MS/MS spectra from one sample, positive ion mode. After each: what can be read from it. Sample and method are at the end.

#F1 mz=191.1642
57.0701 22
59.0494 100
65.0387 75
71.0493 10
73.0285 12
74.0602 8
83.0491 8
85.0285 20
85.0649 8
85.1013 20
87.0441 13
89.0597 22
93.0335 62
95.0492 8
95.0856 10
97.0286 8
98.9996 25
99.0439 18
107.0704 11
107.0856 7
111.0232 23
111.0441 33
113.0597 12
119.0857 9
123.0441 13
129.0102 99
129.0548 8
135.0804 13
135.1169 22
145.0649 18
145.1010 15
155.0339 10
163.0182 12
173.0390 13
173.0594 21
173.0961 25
Likely formula C10H22O3 ([M+H]+, ion C10H23O3+). RT 6.6 min.

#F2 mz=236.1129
84.0444 10 C4H6NO+
96.0444 7 C5H6NO+
98.0601 10 C5H8NO+
116.0709 6 C5H10NO2+
126.0551 53 C6H8NO2+
138.0551 100 C7H8NO2+
144.0656 33 C6H10NO3+
158.0813 4 C7H12NO3+
159.0652 6 C7H11O4+
168.0656 37 C8H10NO3+
176.0917 5 C7H14NO4+
186.0762 35 C8H12NO4+
204.0869 40 C8H14NO5+
218.1020 7 C9H16NO5+
236.1127 15 C9H18NO6+ (precursor)
[M+H]+ of C9H17NO6; probably Methyl 2-acetamido-2-deoxy-glucopyranoside, COC1OC(CO)C(O)C(O)C1NC(C)=O or a near isomer. Class: Organooxygen compounds. (p = 0.77). RT 6.6 min.

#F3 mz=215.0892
55.0545 2 C4H7+
57.0702 2 C4H9+
67.0544 2 C5H7+
69.0700 3 C5H9+
70.0652 3
71.0492 4 C4H7O+
72.0809 3
81.0700 2 C6H9+
83.0857 2 C6H11+
84.0809 2
86.0965 3
89.0598 2 C4H9O2+
95.0492 2 C6H7O+
95.0857 3 C7H11+
97.0649 3 C6H9O+
99.0442 2 C5H7O2+
101.0599 2 C5H9O2+
109.1013 10
111.0442 2 C6H7O2+
116.0707 4
121.0650 2 C8H9O+
121.1013 2
123.0804 8 C8H11O+
127.0755 2 C7H11O2+
127.1118 37
129.0548 3 C6H9O3+
147.0656 2 C6H11O4+
151.0754 2
153.0549 2
155.0818 2
156.0657 2
173.1176 2
180.0680 2
183.0769 2
215.0894 100 C8H16NaO5+ (precursor)
Likely formula C8H16O5 ([M+Na]+, ion C8H16NaO5+). (p = 0.83). RT 6.6 min.

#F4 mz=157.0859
55.0181 4 C3H3O+
55.0545 32 C4H7+
57.0338 6 C3H5O+
57.0702 11 C4H9+
59.0494 4 C3H7O+
67.0544 10 C5H7+
69.0337 5 C4H5O+
69.0700 100 C5H9+
71.0492 8 C4H7O+
79.0213 54
79.0542 16 C6H7+
81.0699 33 C6H9+
83.0128 4 C4H3O2+
83.0492 17 C5H7O+
83.0855 33 C6H11+
93.0700 42 C7H9+
95.0492 6 C6H7O+
95.0856 31 C7H11+
97.0284 9 C5H5O2+
97.0649 48 C6H9O+
97.1012 65
99.0805 8 C6H11O+
101.0234 5 C4H5O3+
101.0597 8 C5H9O2+
111.0442 12 C6H7O2+
111.0805 48 C7H11O+
111.1168 42
121.0648 6 C8H9O+
121.1012 63
129.0909 6 C7H13O2+
133.0076 5
139.0396 4
139.0755 56 C8H11O2+
139.1118 92
143.0339 7
157.0849 22 C8H13O3+ (precursor)
Likely formula C8H12O3 ([M+H]+, ion C8H13O3+). (p = 0.76). RT 6.5 min.

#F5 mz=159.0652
55.0545 15 C4H7+
57.0338 35 C3H5O+
57.0702 17 C4H9+
67.0544 13 C5H7+
69.0335 10 C4H5O+
69.0700 14 C5H9+
71.0492 34 C4H7O+
71.0857 12 C5H11+
75.0442 11 C3H7O2+
81.0335 10 C5H5O+
81.0699 33 C6H9+
83.0491 10 C5H7O+
85.0284 59 C4H5O2+
85.0648 15 C5H9O+
89.0597 54 C4H9O2+
95.0492 17 C6H7O+
95.0856 77
97.0286 14 C5H5O2+
97.0649 19 C6H9O+
97.1012 9
99.0441 43 C5H7O2+
99.0805 19
101.0597 11 C5H9O2+
103.0754 36 C5H11O2+
113.0597 48 C6H9O2+
113.0961 31
117.0547 16 C5H9O3+
117.0699 10
123.0440 11 C7H7O2+
123.0805 20
127.0390 12 C6H7O3+
131.0857 20
141.0545 26 C7H9O3+
141.0910 45
141.1274 8
159.0652 100 C7H11O4+ (precursor)
The ion is C7H11O4+. (p = 1.00). RT 6.6 min.

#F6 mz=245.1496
72.0808 100 C4H10N+
80.9480 7
87.0440 5 C4H7O2+
115.0390 12 C5H7O3+
186.1000 19
209.0920 5
230.0899 19
245.1496 48 C11H21N2O4+ (precursor)
Tentative composition C11H21N2O4+. (p = 0.85). RT 6.5 min.

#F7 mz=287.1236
55.0545 1 C4H7+
69.0700 9 C5H9+
70.0653 2 C4H8N+
71.0493 2 C4H7O+
72.0808 2 C4H10N+
77.0302 1
83.0488 2 C5H7O+
84.0446 2 C4H6NO+
111.1169 29 C8H15+
118.8522 2
165.0546 2 C9H9O3+
199.1693 3
203.1275 3 C10H19O4+
209.0925 3 C10H13N2O3+
213.0867 3 C9H13N2O4+
215.8571 2
218.0972 3
227.1022 3 C10H15N2O4+
230.0975 3
239.1025 2 C11H15N2O4+
241.0991 4
245.1138 3 C10H17N2O5+
249.1141 2
251.0443 2
255.0979 3 C11H15N2O5+
257.1146 3
259.1298 3 C11H19N2O5+
264.1030 4
279.2195 2
287.1241 100 C12H19N2O6+ (precursor)
Tentative composition C12H19N2O6+. This spectrum alone may not be enough to confirm it. (p = 0.57). RT 6.5 min.

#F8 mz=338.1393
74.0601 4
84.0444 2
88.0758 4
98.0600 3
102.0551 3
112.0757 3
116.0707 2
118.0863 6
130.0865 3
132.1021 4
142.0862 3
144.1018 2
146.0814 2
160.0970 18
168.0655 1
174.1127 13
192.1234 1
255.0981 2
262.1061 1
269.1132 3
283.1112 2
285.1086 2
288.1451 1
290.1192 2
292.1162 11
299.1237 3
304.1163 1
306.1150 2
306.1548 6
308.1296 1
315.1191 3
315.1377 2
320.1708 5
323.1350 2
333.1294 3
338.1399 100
Low-mass fragments fit 174.1127 C8H16NO3+, 168.0655 C8H10NO3+, 160.0970 C7H14NO3+, 146.0814 C6H12NO3+, 144.1018 C7H14NO2+, 142.0862 C7H12NO2+, 132.1021 C6H14NO2+, 130.0865 C6H12NO2+, 118.0863 C5H12NO2+, 116.0707 C5H10NO2+, 112.0757 C6H10NO+, 102.0551 C4H8NO2+, 98.0600 C5H8NO+, 88.0758 C4H10NO+, 84.0444 C4H6NO+, 74.0601 C3H8NO+. RT 6.6 min.

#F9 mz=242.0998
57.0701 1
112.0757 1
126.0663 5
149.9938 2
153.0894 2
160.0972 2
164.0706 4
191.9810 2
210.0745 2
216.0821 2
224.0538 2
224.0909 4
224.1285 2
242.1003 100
The ion is C9H17NNaO5+. This ion alone may not settle the call. RT 6.5 min.

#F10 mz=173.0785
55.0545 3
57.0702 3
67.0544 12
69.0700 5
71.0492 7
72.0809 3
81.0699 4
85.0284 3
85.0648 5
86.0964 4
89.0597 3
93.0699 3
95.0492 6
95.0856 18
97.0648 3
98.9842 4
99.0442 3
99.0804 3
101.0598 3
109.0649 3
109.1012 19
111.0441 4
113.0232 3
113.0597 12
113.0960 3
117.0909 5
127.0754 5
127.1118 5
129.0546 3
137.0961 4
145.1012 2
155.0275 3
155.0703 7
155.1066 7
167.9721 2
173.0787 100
Low-mass fragments fit 129.0546 C6H9O3+, 117.0909 C6H13O2+, 113.0232 C5H5O3+, 101.0598 C5H9O2+, 99.0442 C5H7O2+, 89.0597 C4H9O2+, 57.0702 C4H9+. Often a marker: 89.0597 (polyethylene glycol unit); isomers are possible. RT 6.6 min.

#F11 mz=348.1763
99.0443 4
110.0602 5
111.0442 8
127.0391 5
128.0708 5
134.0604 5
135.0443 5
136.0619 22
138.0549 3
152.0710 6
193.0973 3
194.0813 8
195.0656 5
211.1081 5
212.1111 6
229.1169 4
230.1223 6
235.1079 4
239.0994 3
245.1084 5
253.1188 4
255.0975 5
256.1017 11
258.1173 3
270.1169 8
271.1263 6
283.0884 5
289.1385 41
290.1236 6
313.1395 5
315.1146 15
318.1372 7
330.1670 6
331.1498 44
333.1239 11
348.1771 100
Mass differences fit NH3 to 331.1498, H2O to 330.1670, H2O + NH3 to 313.1395. Low-mass fragments fit 152.0710 C8H10NO2+, 138.0549 C7H8NO2+, 136.0619 C5H6N5+, 128.0708 C6H10NO2+, 127.0391 C6H7O3+, 111.0442 C6H7O2+, 110.0602 C6H8NO+, 99.0443 C5H7O2+. Often a marker: 136.0619 (protonated adenine); isomers are possible. RT 6.5 min.

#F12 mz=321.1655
69.0334 3 C4H5O+
69.9409 3
84.0445 4 C4H6NO+
88.0760 3 C4H10NO+
110.0602 6 C6H8NO+
128.0705 4 C6H10NO2+
129.0521 4
135.0439 3 C8H7O2+
138.0549 4 C7H8NO2+
142.9388 9
144.0657 4 C6H10NO3+
146.0813 5 C6H12NO3+
153.0548 4 C8H9O3+
161.1008 3
167.0702 4 C9H11O3+
170.0815 4 C8H12NO3+
175.0182 4
194.0809 9 C10H12NO3+
201.0739 4
212.0918 5 C10H14NO4+
217.0844 4
235.1079 8 C12H15N2O3+
236.1079 5
245.1133 13 C10H17N2O5+
262.1287 5 C11H20NO6+
285.1443 8 C13H21N2O5+
287.9108 5
289.1400 5 C12H21N2O6+
303.0972 5
303.1538 19
321.1653 100 C13H25N2O7+ (precursor)
Tentative composition C13H25N2O7+. (p = 0.53). RT 6.5 min.

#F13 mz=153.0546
57.0338 6 C3H5O+
65.0387 8 C5H5+
67.0544 5 C5H7+
69.0700 8 C5H9+
79.0543 6 C6H7+
81.0699 6 C6H9+
83.0492 6 C5H7O+
91.0543 6 C7H7+
93.0336 11 C6H5O+
93.0700 21
95.0492 8 C6H7O+
95.0856 16
97.0077 33
97.0284 11 C5H5O2+
97.0649 19 C6H9O+
106.9919 6
107.0856 27
109.0649 5 C7H9O+
109.1012 26
110.0363 6
111.0441 100 C6H7O2+
111.0805 15
116.9861 4
121.0285 15 C7H5O2+
123.0232 4
125.0026 37
125.0598 85 C7H9O2+
125.0961 13
134.9965 11
135.0233 10
135.0439 5 C8H7O2+
135.0557 4
135.0805 16
135.1169 30
139.0183 5
153.0546 86 C8H9O3+ (precursor)
Likely formula C8H8O3 ([M+H]+, ion C8H9O3+). (p = 0.75). RT 6.5 min.

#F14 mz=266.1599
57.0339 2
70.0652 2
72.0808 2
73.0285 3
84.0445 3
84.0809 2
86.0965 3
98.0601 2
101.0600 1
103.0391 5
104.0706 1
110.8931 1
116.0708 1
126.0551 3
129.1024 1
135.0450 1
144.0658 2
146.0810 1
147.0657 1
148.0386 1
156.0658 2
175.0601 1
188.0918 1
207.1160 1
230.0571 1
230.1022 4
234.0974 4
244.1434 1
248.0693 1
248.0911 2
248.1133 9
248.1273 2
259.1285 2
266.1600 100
Mass differences fit C6H12O6 to 86.0965. Low-mass fragments fit 147.0657 C6H11O4+, 146.0810 C6H12NO3+, 129.1024 C6H13N2O+, 116.0708 C5H10NO2+, 104.0706 C4H10NO2+, 103.0391 C4H7O3+, 101.0600 C5H9O2+, 86.0965 C5H12N+, 84.0809 C5H10N+, 73.0285 C3H5O2+, 72.0808 C4H10N+, 70.0652 C4H8N+, 57.0339 C3H5O+. Often a marker: 86.0965 (leucine or isoleucine immonium), 84.0809 (lysine or pipecolate immonium), 70.0652 (proline immonium); isomers are possible. RT 6.6 min.

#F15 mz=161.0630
59.0494 2 C3H7O+
61.0109 8 C2H5S+
71.0492 12 C4H7O+
85.0285 3 C4H5O2+
87.0441 11 C4H7O2+
99.0441 50 C5H7O2+
101.0598 11 C5H9O2+
105.0701 2
119.0857 3
129.0547 7
133.0649 12
143.0855 3
161.0632 100 C7H13O2S+ (precursor)
Tentative composition C7H13O2S+. This spectrum alone may not be enough to confirm it. (p = 0.70). RT 6.5 min.

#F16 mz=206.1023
74.0601 14 C3H8NO+
83.0491 9 C5H7O+
84.0444 6 C4H6NO+
84.0808 6 C5H10N+
86.0600 8 C4H8NO+
87.0441 49 C4H7O2+
88.0475 35
88.0757 22 C4H10NO+
97.0284 11 C5H5O2+
98.0601 25 C5H8NO+
99.0441 7 C5H7O2+
100.0756 7 C5H10NO+
101.0597 12 C5H9O2+
102.0548 6 C4H8NO2+
111.0440 11 C6H7O2+
112.0758 18 C6H10NO+
113.0597 14 C6H9O2+
114.0550 24 C5H8NO2+
116.0705 14 C5H10NO2+
118.0862 12 C5H12NO2+
125.9610 9
126.0549 11 C6H8NO2+
128.0707 18 C6H10NO2+
132.0655 7 C5H10NO3+
132.1021 15 C6H14NO2+
142.0863 21 C7H12NO2+
146.0811 12 C6H12NO3+
150.0270 7
156.0656 54 C7H10NO3+
156.1020 16
170.0813 21 C8H12NO3+
174.0763 19 C7H12NO4+
174.1126 100
188.0918 15 C8H14NO4+
188.1281 21
206.1025 28 C8H16NO5+ (precursor)
The ion is C8H16NO5+. (p = 1.00). RT 6.5 min.

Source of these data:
Source given for the study: environmental samples
Method: laboratory 24
Material: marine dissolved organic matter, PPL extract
Extract: PPL solid-phase extraction
Project: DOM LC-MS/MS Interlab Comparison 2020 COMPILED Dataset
